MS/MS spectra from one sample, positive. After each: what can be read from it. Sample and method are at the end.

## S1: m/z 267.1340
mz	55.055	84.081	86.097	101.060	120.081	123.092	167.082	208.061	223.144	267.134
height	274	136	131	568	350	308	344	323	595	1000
Tentative composition C13H19N2O4+. Another ion of the same compound would help confirm this. RT = 28 s.
Fragment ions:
267.134 C13H19N2O4+ (precursor)
223.144 C12H19N2O2+ (loss of CO2)
208.061 C10H10NO4+ (loss of C3H9N)
167.082 C8H11N2O2+
123.092 C7H11N2+
120.081 C8H10N+
101.060 C5H9O2+
86.097 C5H12N+
84.081 C5H10N+
55.055 C4H7+

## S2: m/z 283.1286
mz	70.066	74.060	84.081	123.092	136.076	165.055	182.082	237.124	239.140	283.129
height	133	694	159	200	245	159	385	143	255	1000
[M+H]+ of C13H18N2O5; probably Thr-Tyr, CC(O)C(N)C(=O)NC(Cc1ccc(O)cc1)C(=O)O or a near isomer. Class: Carboxylic acids and derivatives. RT = 28 s.
Possible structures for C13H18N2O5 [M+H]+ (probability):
Thr-Tyr, CC(O)C(N)C(=O)NC(Cc1ccc(O)cc1)C(=O)O: 74%
something else: 26%
Fragment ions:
283.129 C13H19N2O5+ (precursor)
239.140 C12H19N2O3+ (loss of CO2)
237.124 C12H17N2O3+ (loss of CH2O2)
182.082 C9H12NO3+
165.055 C9H9O3+
136.076 C8H10NO+
123.092 C7H11N2+
84.081 C5H10N+
74.060 C3H8NO+
70.066 C4H8N+

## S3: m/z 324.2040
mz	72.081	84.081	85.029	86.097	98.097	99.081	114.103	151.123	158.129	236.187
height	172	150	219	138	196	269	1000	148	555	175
Fragments with one fitting formula: 151.123 C9H15N2+, 98.097 C6H12N+, 86.097 C5H12N+, 85.029 C4H5O2+, 84.081 C5H10N+, 72.081 C4H10N+. Commonly read as 84.081 (lysine or pipecolate immonium), though other structures fit. Candidate ion formulas, none certain: C15H26N5O3+ (score 0.13, explains 97%). RT = 28 s

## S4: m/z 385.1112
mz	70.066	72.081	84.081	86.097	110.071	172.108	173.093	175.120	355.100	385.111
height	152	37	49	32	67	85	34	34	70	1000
Neutral losses: CH2O to 355.100. Fragments with one fitting formula: 86.097 C5H12N+, 84.081 C5H10N+, 72.081 C4H10N+, 70.066 C4H8N+. Commonly read as 86.097 (leucine or isoleucine immonium), 84.081 (lysine or pipecolate immonium), 70.066 (proline immonium), though other structures fit. Candidate ion formulas, none certain: C11H22N4O9P+ (score 0.11, explains 100%). RT = 28 s

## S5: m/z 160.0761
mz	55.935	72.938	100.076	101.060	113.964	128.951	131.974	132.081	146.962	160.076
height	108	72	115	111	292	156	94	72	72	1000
Tentative composition C10H10NO+. RT = 29 s

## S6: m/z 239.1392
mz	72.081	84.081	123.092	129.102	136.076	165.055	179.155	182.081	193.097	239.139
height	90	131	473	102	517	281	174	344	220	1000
C12H19N2O3+; most likely C12H18N2O3 as [M+H]+. No structure assigned. RT = 29 s.
Possible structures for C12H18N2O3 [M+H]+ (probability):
NCCCNC(Cc1ccc(O)cc1)C(=O)O: 37%
something else: 63%
Fragment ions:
239.139 C12H19N2O3+ (precursor)
193.097 C10H13N2O2+ (loss of C2H6O)
182.081 C9H12NO3+ (loss of C3H7N)
165.055 C9H9O3+ (loss of C3H10N2)
136.076 C8H10NO+
129.102 C6H13N2O+
123.092 C7H11N2+
84.081 C5H10N+
72.081 C4H10N+

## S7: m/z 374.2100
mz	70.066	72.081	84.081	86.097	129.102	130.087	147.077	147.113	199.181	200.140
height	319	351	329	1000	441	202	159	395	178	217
Fragments with one fitting formula: 147.113 C6H15N2O2+, 147.077 C5H11N2O3+, 130.087 C6H12NO2+, 86.097 C5H12N+, 84.081 C5H10N+, 72.081 C4H10N+, 70.066 C4H8N+. Commonly read as 86.097 (leucine or isoleucine immonium), 84.081 (lysine or pipecolate immonium), 70.066 (proline immonium), though other structures fit. Candidate ion formulas, none certain: C17H32N3O4S+ (score 0.14, explains 100%). RT = 30 s

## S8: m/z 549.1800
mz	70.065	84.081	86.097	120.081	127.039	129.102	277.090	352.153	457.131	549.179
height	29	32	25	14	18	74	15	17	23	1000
Fragments with one fitting formula: 120.081 C8H10N+, 86.097 C5H12N+, 84.081 C5H10N+, 70.065 C4H8N+. Commonly read as 120.081 (phenylalanine immonium), 86.097 (leucine or isoleucine immonium), 84.081 (lysine or pipecolate immonium), though other structures fit. RT = 30 s

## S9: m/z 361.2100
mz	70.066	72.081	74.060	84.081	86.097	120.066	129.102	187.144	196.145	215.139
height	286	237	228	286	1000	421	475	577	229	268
[M+H]+ of C15H28N4O6; a weak lead is Leu-Gln-Thr, CC(C)CC(N)C(=O)NC(CCC(N)=O)C(=O)NC(C(=O)O)C(C)O or something close to it. RT = 31 s.
Possible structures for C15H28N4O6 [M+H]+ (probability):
Leu-Gln-Thr, CC(C)CC(N)C(=O)NC(CCC(N)=O)C(=O)NC(C(=O)O)C(C)O: 33%
Leu-Thr-Gln, CC(C)CC(N)C(=O)NC(C(=O)NC(CCC(N)=O)C(=O)O)C(C)O: 5%
Ile-Gln-Thr, CCC(C)C(N)C(=O)NC(CCC(N)=O)C(=O)NC(C(=O)O)C(C)O: 5%
something else: 57%
Fragment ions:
215.139 C10H19N2O3+
196.145 C10H18N3O+
187.144 C9H19N2O2+
129.102 C6H13N2O+
120.066 C4H10NO3+
86.097 C5H12N+
84.081 C5H10N+
74.060 C3H8NO+
72.081 C4H10N+
70.066 C4H8N+

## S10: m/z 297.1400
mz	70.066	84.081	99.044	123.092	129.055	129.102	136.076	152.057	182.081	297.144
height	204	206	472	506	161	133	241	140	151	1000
Fragments with one fitting formula: 136.076 C8H10NO+, 123.092 C7H11N2+, 84.081 C5H10N+, 70.066 C4H8N+. Commonly read as 136.076 (tyrosine immonium), 84.081 (lysine or pipecolate immonium), 70.066 (proline immonium), though other structures fit. RT = 31 s

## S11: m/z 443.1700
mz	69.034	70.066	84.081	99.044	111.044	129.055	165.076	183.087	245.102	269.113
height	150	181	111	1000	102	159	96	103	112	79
Fragments with one fitting formula: 84.081 C5H10N+, 70.066 C4H8N+, 69.034 C4H5O+. Commonly read as 70.066 (proline immonium), though other structures fit. RT = 31 s

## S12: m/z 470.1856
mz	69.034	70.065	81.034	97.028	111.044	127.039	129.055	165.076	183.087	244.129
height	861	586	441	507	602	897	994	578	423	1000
Tentative composition C18H32NO13+. Another ion of the same compound would help confirm this. RT = 31 s.
Fragment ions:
183.087 C6H15O6+
165.076 C6H13O5+
129.055 C6H9O3+
127.039 C6H7O3+
111.044 C6H7O2+
97.028 C5H5O2+
81.034 C5H5O+
70.065 C4H8N+
69.034 C4H5O+

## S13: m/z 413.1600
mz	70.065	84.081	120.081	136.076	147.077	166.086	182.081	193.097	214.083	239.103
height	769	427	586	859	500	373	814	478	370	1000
Fragments with one fitting formula: 147.077 C5H11N2O3+, 120.081 C8H10N+, 84.081 C5H10N+, 70.065 C4H8N+. Commonly read as 120.081 (phenylalanine immonium), 84.081 (lysine or pipecolate immonium), 70.065 (proline immonium), though other structures fit. RT = 32 s

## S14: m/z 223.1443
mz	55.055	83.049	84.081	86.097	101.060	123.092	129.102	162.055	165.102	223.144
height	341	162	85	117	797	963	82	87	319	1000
Tentative composition C12H19N2O2+. RT = 32 s.
Fragment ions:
223.144 C12H19N2O2+ (precursor)
165.102 C9H13N2O+ (loss of C3H6O)
129.102 C6H13N2O+ (loss of C6H6O)
123.092 C7H11N2+
101.060 C5H9O2+
86.097 C5H12N+
84.081 C5H10N+
83.049 C5H7O+
55.055 C4H7+

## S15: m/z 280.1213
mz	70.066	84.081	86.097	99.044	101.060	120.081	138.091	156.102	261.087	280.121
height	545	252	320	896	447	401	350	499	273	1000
Fragments with one fitting formula: 120.081 C8H10N+, 86.097 C5H12N+, 84.081 C5H10N+, 70.066 C4H8N+. Commonly read as 120.081 (phenylalanine immonium), 86.097 (leucine or isoleucine immonium), 84.081 (lysine or pipecolate immonium), though other structures fit. Candidate ion formulas, none certain: C11H22NO5S+ (score 0.41, explains 79%). RT = 32 s

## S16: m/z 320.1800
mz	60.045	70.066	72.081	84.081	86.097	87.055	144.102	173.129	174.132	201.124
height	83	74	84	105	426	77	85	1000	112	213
C13H26N3O6+; most likely C13H25N3O6 as [M+H]+. No structure assigned. RT = 33 s.
Possible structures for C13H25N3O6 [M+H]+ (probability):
Ser-Ile-Thr, CCC(C)C(NC(=O)C(N)CO)C(=O)NC(C(=O)O)C(C)O: 30%
Ser-Leu-Thr, CC(C)CC(NC(=O)C(N)CO)C(=O)NC(C(=O)O)C(C)O: 7%
something else: 63%
Fragment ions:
201.124 C9H17N2O3+
173.129 C8H17N2O2+
144.102 C7H14NO2+
87.055 C3H7N2O+
86.097 C5H12N+
84.081 C5H10N+
72.081 C4H10N+
70.066 C4H8N+
60.045 C2H6NO+

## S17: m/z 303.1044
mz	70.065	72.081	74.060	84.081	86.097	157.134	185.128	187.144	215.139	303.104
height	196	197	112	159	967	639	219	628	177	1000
Fragments with one fitting formula: 86.097 C5H12N+, 84.081 C5H10N+, 74.060 C3H8NO+, 72.081 C4H10N+, 70.065 C4H8N+. Commonly read as 86.097 (leucine or isoleucine immonium), 84.081 (lysine or pipecolate immonium), 70.065 (proline immonium), though other structures fit. RT = 34 s

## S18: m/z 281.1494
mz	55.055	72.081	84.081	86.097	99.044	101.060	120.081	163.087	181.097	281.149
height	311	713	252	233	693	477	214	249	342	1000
C14H21N2O4+; most likely C14H20N2O4 as [M+H]+. No structure assigned. RT = 34 s.
Fragment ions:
281.149 C14H21N2O4+ (precursor)
181.097 C9H13N2O2+
163.087 C9H11N2O+
120.081 C8H10N+
101.060 C5H9O2+
99.044 C5H7O2+
86.097 C5H12N+
84.081 C5H10N+
72.081 C4H10N+
55.055 C4H7+

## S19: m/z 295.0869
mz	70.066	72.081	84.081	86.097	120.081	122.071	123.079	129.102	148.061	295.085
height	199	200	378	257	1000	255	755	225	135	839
Tentative composition C12H15N4O3S+. RT = 34 s.
Possible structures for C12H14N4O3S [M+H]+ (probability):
Cc1ncc(Cn2c(C)c(CC(=O)O)sc2=O)c(N)n1 (in silico): 13%
something else: 87%
Fragment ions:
295.085 C12H15N4O3S+ (precursor)
123.079 C6H9N3+•
122.071 C6H8N3+
120.081 C8H10N+
84.081 C5H10N+
72.081 C4H10N+
70.066 C4H8N+

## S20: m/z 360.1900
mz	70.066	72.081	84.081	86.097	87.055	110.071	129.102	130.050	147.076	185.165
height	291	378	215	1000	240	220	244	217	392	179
C14H26N5O6+; most likely C14H25N5O6 as [M+H]+. No structure assigned. Class: Polypeptides. RT = 34 s.
Possible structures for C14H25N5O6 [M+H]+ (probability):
Asn-Asn-Ile, CCC(C)C(NC(=O)C(CC(N)=O)NC(=O)C(N)CC(N)=O)C(=O)O: 23%
Asn-Asn-Leu, CC(C)CC(NC(=O)C(CC(N)=O)NC(=O)C(N)CC(N)=O)C(=O)O: 8%
something else: 69%
Fragment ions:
185.165 C10H21N2O+
147.076 C5H11N2O3+
130.050 C5H8NO3+
129.102 C6H13N2O+
110.071 C5H8N3+
87.055 C3H7N2O+
86.097 C5H12N+
84.081 C5H10N+
72.081 C4H10N+
70.066 C4H8N+

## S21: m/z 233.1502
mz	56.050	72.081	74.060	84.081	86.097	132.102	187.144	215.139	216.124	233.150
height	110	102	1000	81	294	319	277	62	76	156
C10H21N2O4+; most likely C10H20N2O4 as [M+H]+. No structure assigned. Class: Carboxylic acids and derivatives. RT = 35 s.
Possible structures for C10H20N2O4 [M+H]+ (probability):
Threonylleucine, CC(C)CC(NC(=O)C(N)C(C)O)C(=O)O: 30%
Thr-Ile, CCC(C)C(NC(=O)C(N)C(C)O)C(=O)O: 10%
something else: 60%
Fragment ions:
233.150 C10H21N2O4+ (precursor)
216.124 C10H18NO4+ (loss of NH3)
215.139 C10H19N2O3+ (loss of H2O)
187.144 C9H19N2O2+ (loss of CH2O2)
132.102 C6H14NO2+
86.097 C5H12N+
84.081 C5H10N+
74.060 C3H8NO+
72.081 C4H10N+
56.050 C3H6N+

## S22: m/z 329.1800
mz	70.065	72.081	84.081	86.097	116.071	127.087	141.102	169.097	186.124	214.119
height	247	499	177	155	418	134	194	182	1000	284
[M+H]+ of C14H24N4O5; a weak lead is Asn-Val-Pro, CC(C)C(NC(=O)C(N)CC(N)=O)C(=O)N1CCCC1C(=O)O or something close to it. RT = 35 s.
Possible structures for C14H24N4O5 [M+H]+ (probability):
Asn-Val-Pro, CC(C)C(NC(=O)C(N)CC(N)=O)C(=O)N1CCCC1C(=O)O: 60%
something else: 40%
Fragment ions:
214.119 C9H16N3O3+
186.124 C8H16N3O2+
169.097 C8H13N2O2+
141.102 C7H13N2O+
127.087 C6H11N2O+
116.071 C5H10NO2+
86.097 C5H12N+
84.081 C5H10N+
72.081 C4H10N+
70.065 C4H8N+

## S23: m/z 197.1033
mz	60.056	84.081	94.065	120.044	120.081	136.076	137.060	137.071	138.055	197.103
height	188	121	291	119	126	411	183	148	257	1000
C8H13N4O2+; most likely C8H12N4O2 as [M+H]+. No structure assigned. RT = 36 s.
Fragment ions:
197.103 C8H13N4O2+ (precursor)
138.055 C7H8NO2+ (loss of CH5N3)
137.071 C7H9N2O+ (loss of CH4N2O)
120.044 C7H6NO+ (loss of CH7N3O)
94.065 C6H8N+
84.081 C5H10N+

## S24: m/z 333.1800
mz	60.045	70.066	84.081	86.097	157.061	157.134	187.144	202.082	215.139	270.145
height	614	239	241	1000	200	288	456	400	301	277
Fragments with one fitting formula: 157.061 C6H9N2O3+, 86.097 C5H12N+, 84.081 C5H10N+, 70.066 C4H8N+, 60.045 C2H6NO+. Commonly read as 86.097 (leucine or isoleucine immonium), 84.081 (lysine or pipecolate immonium), 70.066 (proline immonium), though other structures fit. Candidate ion formulas, none certain: C18H25N2O4+ (score 0.18, explains 88%). RT = 36 s

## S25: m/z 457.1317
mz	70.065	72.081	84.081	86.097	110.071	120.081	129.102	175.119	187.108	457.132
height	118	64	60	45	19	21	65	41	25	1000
Fragments with one fitting formula: 120.081 C8H10N+, 86.097 C5H12N+, 84.081 C5H10N+, 72.081 C4H10N+, 70.065 C4H8N+. Commonly read as 120.081 (phenylalanine immonium), 86.097 (leucine or isoleucine immonium), 84.081 (lysine or pipecolate immonium), though other structures fit. RT = 37 s

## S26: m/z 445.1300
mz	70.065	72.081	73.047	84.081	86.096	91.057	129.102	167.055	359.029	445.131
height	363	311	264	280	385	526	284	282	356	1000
Likely metal adduct ion. This scan alone may not settle the call. RT = 37 s

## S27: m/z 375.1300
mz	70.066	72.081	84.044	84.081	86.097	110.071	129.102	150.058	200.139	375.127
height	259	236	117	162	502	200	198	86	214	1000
Candidate ion formulas, none certain: C17H19N4O6+ (score 0.52, explains 92%). If right, neutral C17H18N4O6, [M+H]+. If C17H19N4O6+: fragment formulas: 129.102 C6H13N2O+, 110.071 C5H8N3+, 86.097 C5H12N+, 84.081 C5H10N+, 84.044 C4H6NO+, 72.081 C4H10N+, 70.066 C4H8N+. RT = 37 s

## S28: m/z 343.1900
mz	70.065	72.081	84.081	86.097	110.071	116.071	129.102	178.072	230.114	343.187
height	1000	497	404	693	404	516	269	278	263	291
Fragments with one fitting formula: 116.071 C5H10NO2+, 86.097 C5H12N+, 84.081 C5H10N+, 72.081 C4H10N+, 70.065 C4H8N+. Commonly read as 86.097 (leucine or isoleucine immonium), 84.081 (lysine or pipecolate immonium), 70.065 (proline immonium), though other structures fit. RT = 37 s

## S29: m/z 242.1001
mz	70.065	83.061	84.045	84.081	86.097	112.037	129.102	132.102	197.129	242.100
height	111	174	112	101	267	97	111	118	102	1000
Likely pantothenic acid, CC(C)(CO)C(O)C(=O)NCCC(=O)O (C9H17NO5, [M+Na]+). RT = 38 s.
Possible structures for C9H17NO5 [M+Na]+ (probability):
pantothenic acid, CC(C)(CO)C(O)C(=O)NCCC(=O)O: 73%
something else: 27%
Fragment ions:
242.100 C9H17NNaO5+ (precursor)
132.102 C6H14NO2+
112.037 C3H7NNaO2+
86.097 C5H12N+
84.081 C5H10N+
84.045 C4H6NO+
70.065 C4H8N+

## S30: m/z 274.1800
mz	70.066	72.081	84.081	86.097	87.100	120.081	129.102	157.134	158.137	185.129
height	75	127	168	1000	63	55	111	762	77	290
Fragments with one fitting formula: 120.081 C8H10N+, 86.097 C5H12N+, 84.081 C5H10N+, 72.081 C4H10N+, 70.066 C4H8N+. Commonly read as 86.097 (leucine or isoleucine immonium), 84.081 (lysine or pipecolate immonium), though other structures fit. RT = 38 s

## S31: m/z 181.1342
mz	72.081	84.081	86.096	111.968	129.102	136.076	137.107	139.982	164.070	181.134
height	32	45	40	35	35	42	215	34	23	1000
Tentative composition C10H17N2O+. This scan alone may not settle the call. RT = 38 s.
Fragment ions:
181.134 C10H17N2O+ (precursor)
137.107 C8H13N2+ (loss of C2H4O)
136.076 C8H10NO+ (loss of C2H7N)
129.102 C6H13N2O+ (loss of C4H4)
86.096 C5H12N+ (loss of C5H5NO)
84.081 C5H10N+ (loss of C5H7NO)
72.081 C4H10N+

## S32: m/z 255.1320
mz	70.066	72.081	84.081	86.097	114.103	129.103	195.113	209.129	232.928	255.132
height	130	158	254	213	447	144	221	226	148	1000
C10H20N2NaO4+; most likely C10H20N2O4 as [M+Na]+. No structure assigned. Class: Carboxylic acids and derivatives. RT = 39 s.
Fragment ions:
255.132 C10H20N2NaO4+ (precursor)
195.113 C10H15N2O2+ (loss of H5NaO2)
129.103 C6H13N2O+
86.097 C5H12N+
84.081 C5H10N+
72.081 C4H10N+
70.066 C4H8N+

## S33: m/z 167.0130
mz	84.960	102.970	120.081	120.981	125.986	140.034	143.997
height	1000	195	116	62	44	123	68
Likely calcium adduct ion: CaC5H7N2O2+. RT = 40 s

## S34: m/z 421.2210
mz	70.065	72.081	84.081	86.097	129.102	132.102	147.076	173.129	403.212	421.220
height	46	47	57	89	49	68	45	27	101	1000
Neutral losses: H2O to 403.212. Fragments with one fitting formula: 147.076 C5H11N2O3+, 86.097 C5H12N+, 84.081 C5H10N+, 72.081 C4H10N+, 70.065 C4H8N+. Commonly read as 86.097 (leucine or isoleucine immonium), 84.081 (lysine or pipecolate immonium), 70.065 (proline immonium), though other structures fit. Candidate ion formulas, none certain: C22H30N4NaO3+ (score 0.08, explains 100%). RT = 40 s

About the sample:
Sample origin: Rattus norvegicus
Acquired on: Q Exactive
Preparation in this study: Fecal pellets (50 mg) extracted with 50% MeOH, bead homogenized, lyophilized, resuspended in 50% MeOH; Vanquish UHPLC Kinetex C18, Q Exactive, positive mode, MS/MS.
Material: feces
Data set: ONR RatStudy
